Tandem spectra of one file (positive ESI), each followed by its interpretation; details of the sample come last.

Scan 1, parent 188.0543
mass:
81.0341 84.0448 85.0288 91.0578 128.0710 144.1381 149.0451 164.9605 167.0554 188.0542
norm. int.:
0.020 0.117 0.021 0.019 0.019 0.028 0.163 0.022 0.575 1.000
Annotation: Likely siloxane background ion. It comes off at 57 s.

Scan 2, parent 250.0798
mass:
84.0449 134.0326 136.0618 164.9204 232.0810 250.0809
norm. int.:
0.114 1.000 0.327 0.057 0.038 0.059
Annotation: Likely formula C9H13N3O4 ([M+Na]+, ion C9H13N3NaO4+). It comes off at 58 s.
Ranked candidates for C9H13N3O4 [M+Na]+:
  Deoxycytidine, N=c1ccn(C2CC(O)C(CO)O2)c(O)n1 (15%)
  something else (85%)
Fragment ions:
  250.0809 = C9H13N3NaO4+ (precursor)
  134.0326 = C4H5N3NaO+ (loss of C5H8O3)
  84.0449 = C4H6NO+ (loss of C5H7N2NaO3)

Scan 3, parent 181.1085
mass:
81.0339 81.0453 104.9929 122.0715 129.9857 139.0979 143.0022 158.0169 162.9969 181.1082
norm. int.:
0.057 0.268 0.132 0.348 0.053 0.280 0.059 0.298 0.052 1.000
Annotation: [M+H]+ of C8H12N4O; best candidate, uncertain: N-[(4-amino-2-methylpyrimidin-5-yl)methyl]acetamide, CC(=O)NCc1cnc(C)nc1N. This scan alone may not settle the call. It comes off at 60 s.
Ranked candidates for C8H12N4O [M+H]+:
  N-[(4-amino-2-methylpyrimidin-5-yl)methyl]acetamide, CC(=O)NCc1cnc(C)nc1N (61%)
  something else (39%)
Fragment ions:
  181.1082 = C8H13N4O+ (precursor)
  139.0979 = C6H11N4+ (loss of C2H2O)
  122.0715 = C6H8N3+ (loss of C2H5NO)
  81.0453 = C4H5N2+ (loss of C4H8N2O)
  81.0339 = C5H5O+ (loss of C3H8N4)

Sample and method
Species: Nostoc sp. PCC 7120
Instrument: Q Exactive HF
Material: culture supernatant (SPE)
Extract: solid-phase extraction of supernatant
Method: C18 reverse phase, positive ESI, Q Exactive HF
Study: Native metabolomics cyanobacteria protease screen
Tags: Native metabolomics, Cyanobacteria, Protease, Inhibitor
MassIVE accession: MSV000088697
